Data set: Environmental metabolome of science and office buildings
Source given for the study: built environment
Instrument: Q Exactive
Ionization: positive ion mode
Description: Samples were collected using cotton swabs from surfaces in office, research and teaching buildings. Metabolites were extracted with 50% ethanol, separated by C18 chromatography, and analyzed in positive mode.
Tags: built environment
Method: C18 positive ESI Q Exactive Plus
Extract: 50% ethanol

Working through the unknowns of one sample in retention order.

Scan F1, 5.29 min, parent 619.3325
abundant (> 50 %): 125.0960 [C8H13O+] 189.1121 [C9H17O4+] 227.1273 [C12H19O4+] | less abundant (15–50 %): 59.0494 [C3H7O+] 67.0543 [C5H7+] 81.0699 [C6H9+] 83.0854 [C6H11+] 93.0697 [C7H9+] 95.0855 [C7H11+] 97.1010 [C7H13+] 99.0436 [C5H7O2+] 107.0852 [C8H11+] 123.0803 [C8H11O+] 135.0802 [C9H11O+] 143.1068 [C8H15O2+] 151.0753 [C9H11O2+] 153.0905 [C9H13O2+] 211.0755 [C14H11O2+] 228.1307 245.1376 [C12H21O5+] 333.2021 335.1823 393.2269 [C22H33O6+] 397.2227 [C21H33O7+] 413.2152 [C21H33O8+] 415.2333 [C21H35O8+] 419.2428 431.2262 [C21H35O9+] 477.2810 499.1568 503.3011 [C29H43O7+] 517.1628 561.3414 583.2101 601.2233 601.3613
Which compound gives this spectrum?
Tentative composition C30H51O13+.

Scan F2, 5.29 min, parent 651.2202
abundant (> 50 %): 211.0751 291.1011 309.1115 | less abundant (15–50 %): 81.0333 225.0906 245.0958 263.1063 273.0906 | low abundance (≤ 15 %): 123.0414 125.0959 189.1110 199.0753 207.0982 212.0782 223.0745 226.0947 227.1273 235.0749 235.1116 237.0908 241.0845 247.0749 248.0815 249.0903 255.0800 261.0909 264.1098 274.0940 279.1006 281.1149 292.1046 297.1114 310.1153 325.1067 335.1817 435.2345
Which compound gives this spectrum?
Small ions: 125.0959 C8H13O+, 81.0333 C5H5O+.

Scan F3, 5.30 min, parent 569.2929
abundant (> 50 %): 569.2906 [C27H46NaO11+ (precursor)] | low abundance (≤ 15 %): 55.0545 [C4H7+] 59.0493 [C3H7O+] 67.0543 [C5H7+] 69.0699 [C5H9+] 81.0698 [C6H9+] 83.0854 [C6H11+] 93.0697 [C7H9+] 95.0854 [C7H11+] 97.1011 [C7H13+] 99.0438 [C5H7O2+] 107.0855 [C8H11+] 111.0804 [C7H11O+] 123.0412 [C5H8NaO2+] 123.0803 [C8H11O+] 125.0959 [C8H13O+] 133.1013 [C10H13+] 143.1068 [C8H15O2+] 153.0910 [C9H13O2+] 175.0968 [C8H15O4+] 183.0634 [C7H12NaO4+] 183.0995 [C8H16NaO3+] 189.1120 [C9H17O4+] 197.0784 [C8H14NaO4+] 211.0936 [C9H16NaO4+] 213.1115 [C11H17O4+] 227.1271 [C12H19O4+] 245.1373 [C12H21O5+] 251.1255 [C12H20NaO4+] 381.1874 [C18H30NaO7+] 395.2029 [C19H32NaO7+] 409.1796 409.2190 [C20H34NaO7+] 423.1967 437.2129 [C21H34NaO8+] 551.3173
What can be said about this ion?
Tentative composition C27H46NaO11+. Confidence 0.64.

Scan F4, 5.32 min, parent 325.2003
abundant (> 50 %): 71.0855 [C5H11+] 81.0698 [C6H9+] 93.0698 [C7H9+] 95.0855 [C7H11+] 99.0441 [C5H7O2+] 99.0802 [C6H11O+] 107.0855 [C8H11+] 109.1012 [C8H13+] 123.0801 [C8H11O+] 151.0755 [C9H11O2+] 191.1067 [C12H15O2+] 209.1164 [C12H17O3+] 289.1801 [C18H25O3+ (2 H2O lost)] 307.1895 [C18H27O4+ (H2O lost)] | less abundant (15–50 %): 55.0545 [C4H7+] 71.0491 [C4H7O+] 83.0491 [C5H7O+] 83.0854 [C6H11+] 85.0648 [C5H9O+] 95.0492 [C6H7O+] 105.0696 [C8H9+] 109.0647 [C7H9O+] 119.0853 [C9H11+] 121.1009 [C9H13+] 125.0959 [C8H13O+] 135.0806 [C9H11O+] 137.0955 [C9H13O+] 149.0957 [C10H13O+] 151.1118 [C10H15O+] 153.0904 [C9H13O2+] 155.1061 [C9H15O2+] 163.1109 [C11H15O+] 165.0908 [C10H13O2+] 167.1069 [C10H15O2+] 261.1841 [C17H25O2+ (CH2O2 + H2O lost)] 307.1293
Which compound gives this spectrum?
A weak lead: FA 18:4;O3, C18H28O5, [M+H]+. Confidence 0.57.

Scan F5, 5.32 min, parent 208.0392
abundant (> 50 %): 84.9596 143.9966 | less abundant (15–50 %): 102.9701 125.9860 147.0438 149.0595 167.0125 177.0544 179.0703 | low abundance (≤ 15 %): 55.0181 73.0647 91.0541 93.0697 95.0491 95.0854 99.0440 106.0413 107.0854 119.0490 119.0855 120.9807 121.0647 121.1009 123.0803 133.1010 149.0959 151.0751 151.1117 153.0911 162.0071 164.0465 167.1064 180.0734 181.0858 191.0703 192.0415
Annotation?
Probably not a sample metabolite as such: calcium adduct ion, CaC7H10N3O2+. This scan alone may not settle the call. Confidence 0.79.

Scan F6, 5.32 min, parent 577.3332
abundant (> 50 %): 577.3337 [C30H50NaO9+ (precursor)] | low abundance (≤ 15 %): 55.0544 [C4H7+] 59.0494 [C3H7O+] 71.0491 [C4H7O+] 81.0698 [C6H9+] 83.0491 [C5H7O+] 83.0855 [C6H11+] 95.0856 [C7H11+] 97.1011 [C7H13+] 99.0441 [C5H7O2+] 101.0596 [C5H9O2+] 107.0855 [C8H11+] 109.0650 [C7H9O+] 109.1012 [C8H13+] 111.0803 [C7H11O+] 123.0802 [C8H11O+] 125.0959 [C8H13O+] 143.1066 [C8H15O2+] 173.1170 [C9H17O3+] 175.0962 [C8H15O4+] 189.1118 [C9H17O4+] 191.1044 [C10H16NaO2+] 193.1201 [C10H18NaO2+] 213.1121 [C11H17O4+] 227.1274 [C12H19O4+] 335.1819 [C17H28NaO5+] 355.2107 [C19H31O6+] 361.1986 [C19H30NaO5+] 363.2137 [C19H32NaO5+] 377.1926 [C19H30NaO6+] 419.2433 [C24H35O6+] 435.2343 [C22H36NaO7+] 461.2499 [C24H38NaO7+] 519.2920 [C27H44NaO8+ (C3H6O lost)] 541.2971 559.3268
Identity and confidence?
Tentative composition C30H50NaO9+. Confidence 0.56.

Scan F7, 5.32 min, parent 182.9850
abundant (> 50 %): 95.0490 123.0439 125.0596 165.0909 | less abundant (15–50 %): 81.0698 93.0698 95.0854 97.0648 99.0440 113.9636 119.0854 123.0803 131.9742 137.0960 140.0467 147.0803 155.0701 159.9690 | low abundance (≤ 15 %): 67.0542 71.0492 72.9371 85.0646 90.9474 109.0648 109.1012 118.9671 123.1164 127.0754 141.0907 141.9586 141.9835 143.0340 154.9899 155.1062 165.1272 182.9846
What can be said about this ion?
Probably not a sample metabolite as such: iron adduct ion, FeC5H7N2O2+. This scan alone may not settle the call. Confidence 0.92.

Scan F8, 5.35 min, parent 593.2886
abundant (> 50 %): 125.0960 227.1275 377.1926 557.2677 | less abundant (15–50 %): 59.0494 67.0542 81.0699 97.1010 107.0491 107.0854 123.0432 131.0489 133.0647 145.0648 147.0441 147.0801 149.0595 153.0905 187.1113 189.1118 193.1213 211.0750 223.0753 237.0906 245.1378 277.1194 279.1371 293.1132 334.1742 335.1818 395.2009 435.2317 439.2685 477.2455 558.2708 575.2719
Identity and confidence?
Candidate ion formulas, none certain: C30H45N2O8S+, score 0.13. Losses from the precursor: 2 H2O to 557.2677. Small ions: 125.0960 C8H13O+, 107.0854 C8H11+, 107.0491 C7H7O+, 97.1010 C7H13+, 81.0699 C6H9+, 67.0542 C5H7+, 59.0494 C3H7O+.

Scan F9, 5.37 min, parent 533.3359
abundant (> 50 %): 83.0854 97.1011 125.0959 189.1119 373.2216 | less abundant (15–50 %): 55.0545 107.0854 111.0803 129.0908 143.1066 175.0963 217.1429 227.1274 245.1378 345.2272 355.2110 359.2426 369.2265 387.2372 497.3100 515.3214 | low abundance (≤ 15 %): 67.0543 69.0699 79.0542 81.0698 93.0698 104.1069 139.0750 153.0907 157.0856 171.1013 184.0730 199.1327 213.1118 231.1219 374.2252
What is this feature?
Candidate ion formulas, none certain: C25H49N4O6S+, score 0.60; C26H50N2O7P+, score 0.23. If right, neutral C25H48N4O6S, [M+H]+. Assuming C25H49N4O6S+: peaks explained: 369.2265 C20H33O6+, 359.2426 C19H35O6+, 355.2110 C19H31O6+, 345.2272 C18H33O6+, 245.1378 C12H21O5+, 231.1219 C11H19O5+, 227.1274 C12H19O4+, 217.1429 C11H21O4+, 213.1118 C11H17O4+, 199.1327 C11H19O3+, 189.1119 C9H17O4+, 175.0963 C8H15O4+, 171.1013 C9H15O3+, 157.0856 C8H13O3+, 153.0907 C9H13O2+, 143.1066 C8H15O2+, 139.0750 C8H11O2+, 129.0908 C7H13O2+, 125.0959 C8H13O+, 111.0803 C7H11O+, 107.0854 C8H11+, 104.1069 C5H14NO+, 97.1011 C7H13+, 93.0698 C7H9+, 83.0854 C6H11+, 81.0698 C6H9+, 79.0542 C6H7+, 69.0699 C5H9+, 67.0543 C5H7+, 55.0545 C4H7+.

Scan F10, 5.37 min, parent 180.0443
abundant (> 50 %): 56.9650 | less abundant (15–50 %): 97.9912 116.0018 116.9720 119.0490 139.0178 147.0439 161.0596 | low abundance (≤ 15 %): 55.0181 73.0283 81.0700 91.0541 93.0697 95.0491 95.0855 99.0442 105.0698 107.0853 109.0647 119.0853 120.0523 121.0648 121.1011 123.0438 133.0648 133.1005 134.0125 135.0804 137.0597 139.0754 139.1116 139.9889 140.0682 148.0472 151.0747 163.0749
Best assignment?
Small ions: 105.0698 C8H9+, 99.0442 C5H7O2+, 55.0181 C3H3O+.

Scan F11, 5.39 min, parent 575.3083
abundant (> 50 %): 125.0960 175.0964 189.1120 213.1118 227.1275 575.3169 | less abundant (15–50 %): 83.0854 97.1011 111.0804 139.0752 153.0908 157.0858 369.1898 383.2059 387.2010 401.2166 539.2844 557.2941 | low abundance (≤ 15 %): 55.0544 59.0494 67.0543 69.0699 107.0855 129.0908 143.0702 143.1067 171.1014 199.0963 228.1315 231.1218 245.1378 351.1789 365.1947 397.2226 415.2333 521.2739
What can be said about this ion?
Candidate ion formulas, none certain: C29H43N4O8+, score 0.20. Small ions: 171.1014 C9H15O3+, 157.0858 C8H13O3+, 143.1067 C8H15O2+, 143.0702 C7H11O3+, 139.0752 C8H11O2+, 129.0908 C7H13O2+, 125.0960 C8H13O+, 111.0804 C7H11O+, 107.0855 C8H11+, 97.1011 C7H13+, 83.0854 C6H11+, 69.0699 C5H9+, 67.0543 C5H7+, 59.0494 C3H7O+, 55.0544 C4H7+.

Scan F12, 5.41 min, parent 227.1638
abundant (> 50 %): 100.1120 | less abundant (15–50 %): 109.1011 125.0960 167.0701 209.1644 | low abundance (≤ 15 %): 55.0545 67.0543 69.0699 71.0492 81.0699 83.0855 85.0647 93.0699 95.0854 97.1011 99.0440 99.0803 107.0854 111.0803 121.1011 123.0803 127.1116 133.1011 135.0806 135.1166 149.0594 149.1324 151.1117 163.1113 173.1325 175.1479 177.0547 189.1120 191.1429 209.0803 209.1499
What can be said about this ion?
C13H23O3+; most likely C13H22O3 as [M+H]+. No structure assigned.

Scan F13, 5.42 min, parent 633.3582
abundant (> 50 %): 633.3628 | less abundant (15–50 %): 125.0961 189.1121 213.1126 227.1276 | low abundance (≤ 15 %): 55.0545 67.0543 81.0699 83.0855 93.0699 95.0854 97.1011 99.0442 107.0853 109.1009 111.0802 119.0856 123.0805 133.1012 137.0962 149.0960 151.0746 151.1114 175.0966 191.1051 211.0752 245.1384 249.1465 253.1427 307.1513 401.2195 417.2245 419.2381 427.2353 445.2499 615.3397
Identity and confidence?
Candidate ion formulas, none certain: C30H53N2O12+, score 0.16. Small ions: 151.1114 C10H15O+, 149.0960 C10H13O+, 137.0962 C9H13O+, 133.1012 C10H13+, 125.0961 C8H13O+, 123.0805 C8H11O+, 119.0856 C9H11+, 111.0802 C7H11O+, 109.1009 C8H13+, 107.0853 C8H11+, 99.0442 C5H7O2+, 97.1011 C7H13+, 95.0854 C7H11+, 93.0699 C7H9+, 83.0855 C6H11+, 81.0699 C6H9+, 67.0543 C5H7+, 55.0545 C4H7+.

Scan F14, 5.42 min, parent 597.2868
abundant (> 50 %): 597.2878 [C28H46NaO12+ (precursor)] | less abundant (15–50 %): 409.1816 [C19H30NaO8+] | low abundance (≤ 15 %): 55.0546 [C4H7+] 69.0700 [C5H9+] 79.0543 [C6H7+] 81.0700 [C6H9+] 83.0854 [C6H11+] 93.0698 [C7H9+] 95.0854 [C7H11+] 97.1011 [C7H13+] 99.0440 [C5H7O2+] 107.0854 [C8H11+] 109.1010 [C8H13+] 111.0803 [C7H11O+] 123.0415 [C5H8NaO2+] 125.0960 [C8H13O+] 133.1012 [C10H13+] 143.0703 [C7H11O3+] 153.0909 [C9H13O2+] 175.0969 [C8H15O4+] 183.0626 [C7H12NaO4+] 189.1118 [C9H17O4+] 197.0784 [C8H14NaO4+] 199.0967 [C10H15O4+] 211.0940 [C9H16NaO4+] 213.1119 [C11H17O4+] 227.1274 [C12H19O4+] 249.1102 [C12H18NaO4+] 353.2294 [C18H34NaO5+] 410.1838 423.1971 [C20H32NaO8+] 424.2001 437.2134 [C21H34NaO8+] 438.2132 439.2310 579.3580
What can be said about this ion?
Tentative composition C28H46NaO12+.

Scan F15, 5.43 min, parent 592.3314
abundant (> 50 %): 227.1275 [C12H19O4+] | less abundant (15–50 %): 97.1011 [C7H13+] 125.0960 [C8H13O+] 189.1120 [C9H17O4+] 213.1118 [C11H17O4+] 245.1379 [C12H21O5+] 387.2004 [C19H31O8+] 415.2325 [C21H35O8+] 539.2844 [C28H43O10+ (2 H2O + NH3 lost)] 557.2944 [C28H45O11+ (H2O + NH3 lost)] | low abundance (≤ 15 %): 55.0545 [C4H7+] 67.0543 [C5H7+] 69.0699 [C5H9+] 81.0698 [C6H9+] 83.0854 [C6H11+] 107.0854 [C8H11+] 109.1012 [C8H13+] 111.0803 [C7H11O+] 139.0752 [C8H11O2+] 143.0702 [C7H11O3+] 153.0907 [C9H13O2+] 171.1013 [C9H15O3+] 175.0965 [C8H15O4+] 199.0962 [C10H15O4+] 228.1312 335.1826 351.1794 369.1898 [C19H29O7+] 377.1924 383.2055 [C20H31O7+] 397.2222 [C21H33O7+] 399.2380 [C21H35O7+] 401.2165 [C20H33O8+] 439.2680 [C24H39O7+] 521.2753 [C28H41O9+ (H9NO3 lost)] 592.3392 [C28H50NO12+ (precursor)]
Best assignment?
Tentative composition C28H50NO12+.

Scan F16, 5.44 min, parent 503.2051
abundant (> 50 %): 265.1221 [C18H17O2+] 293.1169 [C19H17O3+] | less abundant (15–50 %): 107.0491 [C7H7O+] 133.0647 [C9H9O+] 163.0388 [C9H7O3+] 167.0703 [C9H11O3+] 179.0703 [C10H11O3+] 191.0702 [C11H11O3+] 192.0779 [C11H12O3+•] 207.0645 [C11H11O4+] 251.0701 [C16H11O3+] 307.1324 [C20H19O3+] 319.1321 [C21H19O3+] 442.2108 473.1958 [C29H29O6+ (CH2O lost)] 485.1954 [C30H29O6+ (H2O lost)] 503.2054 [C30H31O7+ (precursor)] | low abundance (≤ 15 %): 91.0542 [C7H7+] 131.0490 [C9H7O+] 135.0439 [C8H7O2+] 137.0596 [C8H9O2+] 147.0440 [C9H7O2+] 147.0803 [C10H11O+] 161.0595 [C10H9O2+] 177.0545 [C10H9O3+] 180.0779 [C10H12O3+•] 193.0494 [C10H9O4+] 195.0650 [C10H11O4+] 223.0754 [C15H11O2+] 225.0744 235.0751 [C16H11O2+] 277.1218 [C19H17O2+] 291.1375 [C20H19O2+] 294.1204 331.1322 [C22H19O3+] 453.1693 [C29H25O5+ (CH6O2 lost)]
Identity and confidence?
C30H31O7+; most likely C30H30O7 as [M+H]+. No structure assigned. Confidence 0.75.
